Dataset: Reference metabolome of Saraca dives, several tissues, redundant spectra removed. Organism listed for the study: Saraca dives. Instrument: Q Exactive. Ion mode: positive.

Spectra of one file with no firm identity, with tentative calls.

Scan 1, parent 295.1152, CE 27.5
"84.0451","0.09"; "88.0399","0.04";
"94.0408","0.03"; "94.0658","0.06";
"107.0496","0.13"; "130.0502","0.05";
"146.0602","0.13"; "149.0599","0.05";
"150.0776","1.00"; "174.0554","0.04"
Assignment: Ion formula probably C11H15N6O4+. Estimated probability 0.51.
Fragment ions: 84.0451 = C4H6NO+; 88.0399 = C3H6NO2+; 94.0658 = C6H8N+; 107.0496 = C7H7O+ (C4H8N6O3 lost); 130.0502 = C5H8NO3+ (C6H7N5O lost); 150.0776 = C6H8N5+ (C5H7NO4 lost)

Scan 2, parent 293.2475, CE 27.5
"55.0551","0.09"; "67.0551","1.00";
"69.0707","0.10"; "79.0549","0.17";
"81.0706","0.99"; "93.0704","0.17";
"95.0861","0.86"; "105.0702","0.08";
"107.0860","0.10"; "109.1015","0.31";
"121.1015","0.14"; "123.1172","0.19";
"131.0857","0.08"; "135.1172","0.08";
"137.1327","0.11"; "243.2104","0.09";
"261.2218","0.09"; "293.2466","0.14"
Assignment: A weak lead: FA 18:3 methyl ester, C19H32O2, [M+H]+. Estimated probability 0.59.
Fragment ions: 55.0551 = C4H7+; 67.0551 = C5H7+; 69.0707 = C5H9+; 79.0549 = C6H7+; 81.0706 = C6H9+; 93.0704 = C7H9+; 95.0861 = C7H11+ (C12H22O2 lost); 105.0702 = C8H9+ (C11H24O2 lost); 107.0860 = C8H11+ (C11H22O2 lost); 109.1015 = C8H13+ (C11H20O2 lost); 121.1015 = C9H13+ (C10H20O2 lost); 123.1172 = C9H15+ (C10H18O2 lost); 131.0857 = C10H11+ (C9H22O2 lost); 135.1172 = C10H15+ (C9H18O2 lost); 137.1327 = C10H17+ (C9H16O2 lost); 243.2104 = C18H27+ (CH6O2 lost); 261.2218 = C18H29O+ (CH4O lost); 293.2466 = C19H33O2+ (precursor)

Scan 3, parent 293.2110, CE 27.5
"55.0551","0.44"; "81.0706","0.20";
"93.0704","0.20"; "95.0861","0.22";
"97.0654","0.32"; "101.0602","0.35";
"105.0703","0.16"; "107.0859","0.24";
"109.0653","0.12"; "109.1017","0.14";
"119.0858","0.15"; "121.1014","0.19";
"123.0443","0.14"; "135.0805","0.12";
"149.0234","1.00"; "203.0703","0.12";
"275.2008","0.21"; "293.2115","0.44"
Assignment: The ion is C18H29O3+. Estimated probability 1.00.
Fragment ions: 55.0551 = C4H7+; 81.0706 = C6H9+; 93.0704 = C7H9+; 95.0861 = C7H11+ (C11H18O3 lost); 97.0654 = C6H9O+ (C12H20O2 lost); 101.0602 = C5H9O2+ (C13H20O lost); 105.0703 = C8H9+ (C10H20O3 lost); 107.0859 = C8H11+ (C10H18O3 lost); 109.0653 = C7H9O+ (C11H20O2 lost); 109.1017 = C8H13+ (C10H16O3 lost); 119.0858 = C9H11+ (C9H18O3 lost); 121.1014 = C9H13+ (C9H16O3 lost); 123.0443 = C7H7O2+ (C11H22O lost); 135.0805 = C9H11O+ (C9H18O2 lost); 275.2008 = C18H27O2+ (H2O lost); 293.2115 = C18H29O3+ (precursor)

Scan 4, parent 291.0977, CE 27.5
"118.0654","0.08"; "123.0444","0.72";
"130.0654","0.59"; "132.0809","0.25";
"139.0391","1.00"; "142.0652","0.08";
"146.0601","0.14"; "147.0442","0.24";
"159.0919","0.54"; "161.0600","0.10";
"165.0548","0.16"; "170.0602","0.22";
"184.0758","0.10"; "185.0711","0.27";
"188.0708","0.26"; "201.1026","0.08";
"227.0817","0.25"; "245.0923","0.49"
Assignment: [M+H]+ of C14H14N2O5; probably Malonyltryptophan, O=C(O)CC(=O)NC(Cc1c[nH]c2ccccc12)C(=O)O or a near isomer. Estimated probability 0.71.
Fragment ions: 118.0654 = C8H8N+ (C6H7NO5 lost); 123.0444 = C7H7O2+ (C7H8N2O3 lost); 130.0654 = C9H8N+ (C5H7NO5 lost); 132.0809 = C9H10N+ (C5H5NO5 lost); 139.0391 = C7H7O3+ (C7H8N2O2 lost); 142.0652 = C10H8N+ (C4H7NO5 lost); 146.0601 = C9H8NO+ (C5H7NO4 lost); 147.0442 = C9H7O2+ (C5H8N2O3 lost); 159.0919 = C10H11N2+ (C4H4O5 lost); 161.0600 = C10H9O2+ (C4H6N2O3 lost); 165.0548 = C9H9O3+ (C5H6N2O2 lost); 170.0602 = C11H8NO+ (C3H7NO4 lost); 184.0758 = C12H10NO+ (C2H5NO4 lost); 185.0711 = C11H9N2O+ (C3H6O4 lost); 188.0708 = C11H10NO2+ (C3H5NO3 lost); 201.1026 = C12H13N2O+ (C2H2O4 lost); 227.0817 = C13H11N2O2+ (CH2O2 + H2O lost); 245.0923 = C13H13N2O3+ (CH2O2 lost)
Possible structures for C14H14N2O5 [M+H]+ (probability): 0.23 Malonyltryptophan, O=C(O)CC(=O)NC(Cc1c[nH]c2ccccc12)C(=O)O; 0.77 not listed

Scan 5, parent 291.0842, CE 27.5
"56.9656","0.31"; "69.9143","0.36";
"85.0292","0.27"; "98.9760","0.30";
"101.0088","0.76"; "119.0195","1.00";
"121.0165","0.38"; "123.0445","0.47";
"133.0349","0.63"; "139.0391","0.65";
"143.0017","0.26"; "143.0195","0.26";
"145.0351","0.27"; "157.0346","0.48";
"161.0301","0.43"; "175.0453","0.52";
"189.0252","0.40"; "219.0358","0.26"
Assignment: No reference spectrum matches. No confident formula. Low-mass fragments fit 139.0391 C7H7O3+, 123.0445 C7H7O2+.

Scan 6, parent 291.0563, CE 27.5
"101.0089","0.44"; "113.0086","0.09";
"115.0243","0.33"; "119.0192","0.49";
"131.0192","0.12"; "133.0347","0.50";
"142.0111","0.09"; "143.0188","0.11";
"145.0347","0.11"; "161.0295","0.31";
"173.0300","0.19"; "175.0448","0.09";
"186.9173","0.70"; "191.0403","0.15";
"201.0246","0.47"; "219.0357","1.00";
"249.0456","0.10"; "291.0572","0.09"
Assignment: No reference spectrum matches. No confident formula. Losses from the precursor: C2H2O to 249.0456, C6H8O6 to 115.0243.

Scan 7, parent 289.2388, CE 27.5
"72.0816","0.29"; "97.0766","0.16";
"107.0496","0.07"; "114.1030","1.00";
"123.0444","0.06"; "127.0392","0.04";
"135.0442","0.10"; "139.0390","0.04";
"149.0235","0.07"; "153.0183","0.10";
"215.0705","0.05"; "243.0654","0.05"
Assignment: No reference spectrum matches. No confident formula. Low-mass fragments fit 114.1030 C5H12N3+, 97.0766 C5H9N2+.

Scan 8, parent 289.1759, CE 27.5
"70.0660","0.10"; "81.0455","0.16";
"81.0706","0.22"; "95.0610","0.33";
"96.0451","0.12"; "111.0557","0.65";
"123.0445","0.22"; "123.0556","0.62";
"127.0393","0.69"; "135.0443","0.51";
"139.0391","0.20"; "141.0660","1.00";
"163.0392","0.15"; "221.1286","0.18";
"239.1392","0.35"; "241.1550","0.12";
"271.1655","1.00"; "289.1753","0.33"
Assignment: Likely formula C13H24N2O5 ([M+H]+, ion C13H25N2O5+). Estimated probability 0.84.
Fragment ions: 70.0660 = C4H8N+; 81.0455 = C4H5N2+; 81.0706 = C6H9+; 95.0610 = C5H7N2+ (C8H18O5 lost); 96.0451 = C5H6NO+ (C8H19NO4 lost); 111.0557 = C5H7N2O+ (C8H18O4 lost); 123.0445 = C7H7O2+ (C6H18N2O3 lost); 123.0556 = C6H7N2O+ (C7H18O4 lost); 127.0393 = C6H7O3+ (C7H18N2O2 lost); 135.0443 = C8H7O2+ (C5H18N2O3 lost); 139.0391 = C7H7O3+ (C6H18N2O2 lost); 141.0660 = C6H9N2O2+ (C7H16O3 lost); 221.1286 = C12H17N2O2+ (CH8O3 lost); 239.1392 = C12H19N2O3+ (CH6O2 lost); 241.1550 = C12H21N2O3+ (CH4O2 lost); 271.1655 = C13H23N2O4+ (H2O lost); 289.1753 = C13H25N2O5+ (precursor)

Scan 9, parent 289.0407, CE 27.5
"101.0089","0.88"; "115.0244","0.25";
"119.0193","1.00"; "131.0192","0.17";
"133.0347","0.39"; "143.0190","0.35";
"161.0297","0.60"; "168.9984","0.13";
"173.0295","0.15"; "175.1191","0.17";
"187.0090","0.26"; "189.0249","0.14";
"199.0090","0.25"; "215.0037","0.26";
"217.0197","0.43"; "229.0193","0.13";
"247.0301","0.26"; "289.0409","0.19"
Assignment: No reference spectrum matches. No confident formula. Losses from the precursor: C2H2O to 247.0301, C2H4O2 to 229.0193.

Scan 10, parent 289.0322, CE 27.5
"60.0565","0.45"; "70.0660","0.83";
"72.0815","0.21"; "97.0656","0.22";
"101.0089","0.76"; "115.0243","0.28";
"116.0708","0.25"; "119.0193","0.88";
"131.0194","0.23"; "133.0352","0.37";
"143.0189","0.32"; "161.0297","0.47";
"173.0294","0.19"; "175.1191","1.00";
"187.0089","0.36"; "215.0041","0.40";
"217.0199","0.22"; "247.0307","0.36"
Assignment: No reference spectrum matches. No confident formula.

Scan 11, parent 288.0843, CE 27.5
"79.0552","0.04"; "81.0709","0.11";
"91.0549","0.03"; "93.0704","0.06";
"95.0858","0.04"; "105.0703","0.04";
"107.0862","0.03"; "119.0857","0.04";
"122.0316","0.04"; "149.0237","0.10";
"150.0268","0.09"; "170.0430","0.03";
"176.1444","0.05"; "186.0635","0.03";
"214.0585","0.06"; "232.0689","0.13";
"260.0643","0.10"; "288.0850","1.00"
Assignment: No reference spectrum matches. No confident formula. Low-mass fragments fit 119.0857 C9H11+, 107.0862 C8H11+, 105.0703 C8H9+, 95.0858 C7H11+, 93.0704 C7H9+.

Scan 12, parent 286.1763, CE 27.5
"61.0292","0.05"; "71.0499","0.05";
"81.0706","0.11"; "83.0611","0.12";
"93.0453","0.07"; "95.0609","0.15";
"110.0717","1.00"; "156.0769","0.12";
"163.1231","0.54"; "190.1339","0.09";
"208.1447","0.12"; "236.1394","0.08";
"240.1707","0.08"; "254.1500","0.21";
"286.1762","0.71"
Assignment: Likely formula C13H23N3O4 ([M+H]+, ion C13H24N3O4+). Estimated probability 0.80.
Fragment ions: 61.0292 = C2H5O2+; 71.0499 = C4H7O+; 81.0706 = C6H9+; 83.0611 = C4H7N2+; 93.0453 = C5H5N2+ (C8H19NO4 lost); 95.0609 = C5H7N2+ (C8H17NO4 lost); 110.0717 = C5H8N3+ (C8H16O4 lost); 156.0769 = C6H10N3O2+ (C7H14O2 lost); 163.1231 = C10H15N2+ (C3H9NO4 lost); 190.1339 = C11H16N3+ (C2H8O4 lost); 208.1447 = C11H18N3O+ (C2H6O3 lost); 236.1394 = C12H18N3O2+ (CH6O2 lost); 240.1707 = C12H22N3O2+ (CH2O2 lost); 254.1500 = C12H20N3O3+ (CH4O lost); 286.1762 = C13H24N3O4+ (precursor)

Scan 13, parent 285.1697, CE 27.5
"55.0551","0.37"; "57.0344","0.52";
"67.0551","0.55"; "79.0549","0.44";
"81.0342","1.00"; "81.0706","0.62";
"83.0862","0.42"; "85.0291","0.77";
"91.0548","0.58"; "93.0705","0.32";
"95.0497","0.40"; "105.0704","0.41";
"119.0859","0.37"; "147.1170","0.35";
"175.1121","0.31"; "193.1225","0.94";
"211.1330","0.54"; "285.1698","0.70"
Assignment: Likely formula C15H24O5 ([M+H]+, ion C15H25O5+). Estimated probability 0.73.
Fragment ions: 55.0551 = C4H7+; 57.0344 = C3H5O+; 67.0551 = C5H7+; 79.0549 = C6H7+; 81.0342 = C5H5O+; 81.0706 = C6H9+; 83.0862 = C6H11+; 85.0291 = C4H5O2+; 91.0548 = C7H7+ (C8H18O5 lost); 93.0705 = C7H9+ (C8H16O5 lost); 95.0497 = C6H7O+ (C9H18O4 lost); 105.0704 = C8H9+ (C7H16O5 lost); 119.0859 = C9H11+ (C6H14O5 lost); 147.1170 = C11H15+ (C4H10O5 lost); 175.1121 = C12H15O+ (C3H10O4 lost); 193.1225 = C12H17O2+ (C3H8O3 lost); 211.1330 = C12H19O3+ (C3H6O2 lost); 285.1698 = C15H25O5+ (precursor)
Possible structures for C15H24O5 [M+H]+ (probability): 0.11 O=C(CCCCCCCc1ccco1)OCC(O)CO (in silico); 0.10 CCC=CCC1C(=O)CCC1CC(=O)OCC(O)CO; 0.79 not listed

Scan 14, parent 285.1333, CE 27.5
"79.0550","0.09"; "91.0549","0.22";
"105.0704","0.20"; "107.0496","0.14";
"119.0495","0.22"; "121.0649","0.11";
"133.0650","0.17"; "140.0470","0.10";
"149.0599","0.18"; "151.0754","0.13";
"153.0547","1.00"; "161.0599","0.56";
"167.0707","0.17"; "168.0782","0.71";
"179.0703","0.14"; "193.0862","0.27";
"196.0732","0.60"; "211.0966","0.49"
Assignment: Likely formula C14H20O6 ([M+H]+, ion C14H21O6+). Estimated probability 0.90.
Fragment ions: 79.0550 = C6H7+; 91.0549 = C7H7+ (C7H14O6 lost); 105.0704 = C8H9+ (C6H12O6 lost); 107.0496 = C7H7O+ (C7H14O5 lost); 119.0495 = C8H7O+ (C6H14O5 lost); 121.0649 = C8H9O+ (C6H12O5 lost); 133.0650 = C9H9O+ (C5H12O5 lost); 140.0470 = C7H8O3+•; 149.0599 = C9H9O2+ (C5H12O4 lost); 151.0754 = C9H11O2+ (C5H10O4 lost); 153.0547 = C8H9O3+ (C6H12O3 lost); 167.0707 = C9H11O3+ (C5H10O3 lost); 168.0782 = C9H12O3+•; 179.0703 = C10H11O3+ (C4H10O3 lost); 193.0862 = C11H13O3+ (C3H8O3 lost); 196.0732 = C10H12O4+•; 211.0966 = C11H15O4+ (C3H6O2 lost)

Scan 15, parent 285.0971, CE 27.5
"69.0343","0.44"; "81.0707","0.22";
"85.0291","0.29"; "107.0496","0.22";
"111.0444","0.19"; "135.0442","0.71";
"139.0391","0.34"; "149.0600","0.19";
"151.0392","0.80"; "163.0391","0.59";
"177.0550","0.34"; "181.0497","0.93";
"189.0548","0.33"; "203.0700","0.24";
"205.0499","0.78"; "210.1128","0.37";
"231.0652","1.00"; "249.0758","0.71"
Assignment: Likely formula C13H16O7 ([M+H]+, ion C13H17O7+). Estimated probability 0.81.
Fragment ions: 69.0343 = C4H5O+; 81.0707 = C6H9+; 85.0291 = C4H5O2+; 107.0496 = C7H7O+ (C6H10O6 lost); 111.0444 = C6H7O2+ (C7H10O5 lost); 135.0442 = C8H7O2+ (C5H10O5 lost); 139.0391 = C7H7O3+ (C6H10O4 lost); 149.0600 = C9H9O2+ (C4H8O5 lost); 151.0392 = C8H7O3+ (C5H10O4 lost); 163.0391 = C9H7O3+ (C4H10O4 lost); 177.0550 = C10H9O3+ (C3H8O4 lost); 181.0497 = C9H9O4+ (C4H8O3 lost); 189.0548 = C11H9O3+ (C2H8O4 lost); 203.0700 = C12H11O3+ (CH6O4 lost); 205.0499 = C11H9O4+ (C2H8O3 lost); 231.0652 = C13H11O4+ (3 H2O lost); 249.0758 = C13H13O5+ (2 H2O lost)

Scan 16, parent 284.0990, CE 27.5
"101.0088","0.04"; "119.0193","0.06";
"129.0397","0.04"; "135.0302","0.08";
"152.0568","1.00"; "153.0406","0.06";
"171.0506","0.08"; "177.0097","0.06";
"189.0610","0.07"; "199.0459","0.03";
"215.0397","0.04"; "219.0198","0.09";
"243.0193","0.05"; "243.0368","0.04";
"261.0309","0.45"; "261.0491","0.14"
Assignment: Likely formula C10H13N5O5 ([M+H]+, ion C10H14N5O5+). Estimated probability 0.85.
Fragment ions: 135.0302 = C5H3N4O+ (C5H11NO4 lost); 152.0568 = C5H6N5O+ (C5H8O4 lost); 153.0406 = C5H5N4O2+ (C5H9NO3 lost); 171.0506 = C5H7N4O3+ (C5H7NO2 lost)
Possible structures for C10H13N5O5 [M+H]+ (probability): 0.23 Guanosine, Nc1nc2c(ncn2C2OC(CO)C(O)C2O)c(=O)[nH]1; 0.09 Crotonoside, Nc1nc(O)nc2c1ncn2C1OC(CO)C(O)C1O; 0.04 CC1(O)C(O)C(O)OC1n1cnc2c(=O)[nH]c(N)nc21; 0.64 not listed

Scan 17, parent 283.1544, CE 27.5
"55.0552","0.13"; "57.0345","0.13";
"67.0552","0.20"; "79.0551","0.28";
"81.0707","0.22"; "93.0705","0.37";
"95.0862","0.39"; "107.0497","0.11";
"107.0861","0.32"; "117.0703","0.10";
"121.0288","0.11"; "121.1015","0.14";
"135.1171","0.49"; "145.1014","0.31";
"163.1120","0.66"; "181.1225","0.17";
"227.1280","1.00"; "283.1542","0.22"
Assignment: Likely formula C15H22O5 ([M+H]+, ion C15H23O5+). Estimated probability 0.81.
Fragment ions: 55.0552 = C4H7+; 57.0345 = C3H5O+; 67.0552 = C5H7+; 79.0551 = C6H7+; 81.0707 = C6H9+; 93.0705 = C7H9+ (C8H14O5 lost); 95.0862 = C7H11+ (C8H12O5 lost); 107.0497 = C7H7O+ (C8H16O4 lost); 107.0861 = C8H11+ (C7H12O5 lost); 117.0703 = C9H9+ (C6H14O5 lost); 121.0288 = C7H5O2+ (C8H18O3 lost); 121.1015 = C9H13+ (C6H10O5 lost); 135.1171 = C10H15+ (C5H8O5 lost); 145.1014 = C11H13+ (C4H10O5 lost); 163.1120 = C11H15O+ (C4H8O4 lost); 181.1225 = C11H17O2+ (C4H6O3 lost); 227.1280 = C12H19O4+ (C3H4O lost); 283.1542 = C15H23O5+ (precursor)

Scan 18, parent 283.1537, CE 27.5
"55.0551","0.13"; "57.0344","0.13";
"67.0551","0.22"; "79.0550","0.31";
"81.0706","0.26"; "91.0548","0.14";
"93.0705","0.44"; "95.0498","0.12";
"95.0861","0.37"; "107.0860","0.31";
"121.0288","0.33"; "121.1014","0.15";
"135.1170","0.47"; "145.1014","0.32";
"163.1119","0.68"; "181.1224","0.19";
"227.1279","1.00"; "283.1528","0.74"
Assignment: Likely formula C15H22O5 ([M+H]+, ion C15H23O5+). Estimated probability 0.81.
Fragment ions: 55.0551 = C4H7+; 57.0344 = C3H5O+; 67.0551 = C5H7+; 79.0550 = C6H7+; 81.0706 = C6H9+; 91.0548 = C7H7+ (C8H16O5 lost); 93.0705 = C7H9+ (C8H14O5 lost); 95.0498 = C6H7O+ (C9H16O4 lost); 95.0861 = C7H11+ (C8H12O5 lost); 107.0860 = C8H11+ (C7H12O5 lost); 121.0288 = C7H5O2+ (C8H18O3 lost); 121.1014 = C9H13+ (C6H10O5 lost); 135.1170 = C10H15+ (C5H8O5 lost); 145.1014 = C11H13+ (C4H10O5 lost); 163.1119 = C11H15O+ (C4H8O4 lost); 181.1224 = C11H17O2+ (C4H6O3 lost); 227.1279 = C12H19O4+ (C3H4O lost); 283.1528 = C15H23O5+ (precursor)

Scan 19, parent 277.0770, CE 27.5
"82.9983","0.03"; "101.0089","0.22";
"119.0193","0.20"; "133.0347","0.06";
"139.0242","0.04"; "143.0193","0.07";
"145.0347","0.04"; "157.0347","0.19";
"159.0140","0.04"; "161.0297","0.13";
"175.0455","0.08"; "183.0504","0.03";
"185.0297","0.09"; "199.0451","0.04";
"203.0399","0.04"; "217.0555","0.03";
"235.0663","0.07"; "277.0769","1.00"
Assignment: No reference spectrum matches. No confident formula. Losses from the precursor: C2H2O to 235.0663, C2H4O2 to 217.0555, C5H8O4 to 145.0347.

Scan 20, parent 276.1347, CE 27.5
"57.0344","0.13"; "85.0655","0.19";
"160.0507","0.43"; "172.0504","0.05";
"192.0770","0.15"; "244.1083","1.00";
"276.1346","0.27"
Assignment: Likely formula C14H17N3O3 ([M+H]+, ion C14H18N3O3+). Estimated probability 0.86.
Fragment ions: 57.0344 = C3H5O+; 85.0655 = C5H9O+ (C9H9N3O2 lost); 160.0507 = C8H6N3O+ (C6H12O2 lost); 172.0504 = C9H6N3O+ (C5H12O2 lost); 192.0770 = C9H10N3O2+ (C5H8O lost); 244.1083 = C13H14N3O2+ (CH4O lost); 276.1346 = C14H18N3O3+ (precursor)

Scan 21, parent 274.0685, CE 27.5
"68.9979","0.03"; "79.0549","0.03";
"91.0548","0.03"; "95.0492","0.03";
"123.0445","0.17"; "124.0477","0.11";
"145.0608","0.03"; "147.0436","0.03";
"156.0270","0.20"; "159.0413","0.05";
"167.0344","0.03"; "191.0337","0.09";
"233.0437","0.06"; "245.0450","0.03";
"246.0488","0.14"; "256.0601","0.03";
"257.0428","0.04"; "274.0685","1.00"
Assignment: Ion formula probably C12H13NNaO5+. Estimated probability 0.82.
Fragment ions: 68.9979 = C3HO2+; 79.0549 = C6H7+ (C6H6NNaO5 lost); 91.0548 = C7H7+ (C5H6NNaO5 lost); 95.0492 = C6H7O+ (C6H6NNaO4 lost); 123.0445 = C7H7O2+ (C5H6NNaO3 lost); 147.0436 = C9H7O2+ (C3H6NNaO3 lost); 156.0270 = C4H7NNaO4+ (C8H6O lost); 159.0413 = C8H8NaO2+ (C4H5NO3 lost); 167.0344 = C8H7O4+ (C4H6NNaO lost); 191.0337 = C10H7O4+ (C2H6NNaO lost); 257.0428 = C12H10NaO5+ (NH3 lost); 274.0685 = C12H13NNaO5+ (precursor)
Possible structures for C12H13NO5 [M+Na]+ (probability): 0.32 Phenylacetylaspartic acid, O=C(O)CC(NC(=O)Cc1ccccc1)C(=O)O; 0.68 not listed

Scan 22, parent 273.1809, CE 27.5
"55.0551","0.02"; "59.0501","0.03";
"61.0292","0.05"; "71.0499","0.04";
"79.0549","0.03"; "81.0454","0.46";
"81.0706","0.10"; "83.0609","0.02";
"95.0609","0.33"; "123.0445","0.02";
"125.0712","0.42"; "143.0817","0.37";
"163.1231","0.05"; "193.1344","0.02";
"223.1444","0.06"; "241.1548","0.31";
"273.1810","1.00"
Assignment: Likely formula C13H24N2O4 ([M+H]+, ion C13H25N2O4+). Estimated probability 0.84.
Fragment ions: 59.0501 = C3H7O+; 61.0292 = C2H5O2+; 71.0499 = C4H7O+; 79.0549 = C6H7+ (C7H18N2O4 lost); 81.0454 = C4H5N2+ (C9H20O4 lost); 81.0706 = C6H9+ (C7H16N2O4 lost); 83.0609 = C4H7N2+ (C9H18O4 lost); 95.0609 = C5H7N2+ (C8H18O4 lost); 123.0445 = C7H7O2+ (C6H18N2O2 lost); 125.0712 = C6H9N2O+ (C7H16O3 lost); 143.0817 = C6H11N2O2+ (C7H14O2 lost); 163.1231 = C10H15N2+ (C3H10O4 lost); 193.1344 = C11H17N2O+ (C2H8O3 lost); 223.1444 = C12H19N2O2+ (CH6O2 lost); 241.1548 = C12H21N2O3+ (CH4O lost); 273.1810 = C13H25N2O4+ (precursor)

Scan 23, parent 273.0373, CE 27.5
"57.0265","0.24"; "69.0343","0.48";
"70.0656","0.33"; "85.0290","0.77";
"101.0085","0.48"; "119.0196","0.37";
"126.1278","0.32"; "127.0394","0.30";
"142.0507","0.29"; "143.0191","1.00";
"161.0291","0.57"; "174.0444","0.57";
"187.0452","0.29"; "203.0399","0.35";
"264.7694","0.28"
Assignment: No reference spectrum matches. No confident formula. Low-mass fragments fit 127.0394 C6H7O3+, 85.0290 C4H5O2+, 70.0656 C4H8N+.

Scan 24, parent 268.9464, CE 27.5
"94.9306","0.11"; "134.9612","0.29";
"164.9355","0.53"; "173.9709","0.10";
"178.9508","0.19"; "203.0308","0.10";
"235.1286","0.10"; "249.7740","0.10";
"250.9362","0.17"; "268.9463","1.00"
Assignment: Likely inorganic or metal-containing ion. Estimated probability 0.80.

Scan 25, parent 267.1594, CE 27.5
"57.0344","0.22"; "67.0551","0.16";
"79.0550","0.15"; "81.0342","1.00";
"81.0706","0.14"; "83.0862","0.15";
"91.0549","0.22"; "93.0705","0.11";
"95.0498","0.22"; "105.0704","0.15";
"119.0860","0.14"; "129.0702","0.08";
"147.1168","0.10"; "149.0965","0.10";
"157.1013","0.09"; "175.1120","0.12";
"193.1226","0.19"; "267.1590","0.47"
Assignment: Likely formula C15H22O4 ([M+H]+, ion C15H23O4+). Estimated probability 0.75.
Fragment ions: 57.0344 = C3H5O+; 67.0551 = C5H7+; 79.0550 = C6H7+ (C9H16O4 lost); 81.0342 = C5H5O+ (C10H18O3 lost); 81.0706 = C6H9+ (C9H14O4 lost); 83.0862 = C6H11+ (C9H12O4 lost); 91.0549 = C7H7+ (C8H16O4 lost); 93.0705 = C7H9+ (C8H14O4 lost); 95.0498 = C6H7O+ (C9H16O3 lost); 105.0704 = C8H9+ (C7H14O4 lost); 119.0860 = C9H11+ (C6H12O4 lost); 129.0702 = C10H9+ (C5H14O4 lost); 147.1168 = C11H15+ (C4H8O4 lost); 149.0965 = C10H13O+ (C5H10O3 lost); 157.1013 = C12H13+ (C3H10O4 lost); 175.1120 = C12H15O+ (C3H8O3 lost); 193.1226 = C12H17O2+ (C3H6O2 lost); 267.1590 = C15H23O4+ (precursor)
Possible structures for C15H22O4 [M+H]+ (probability): 0.14 O=C(CCCCCCCc1ccco1)OCC1CO1 (in silico); 0.86 not listed
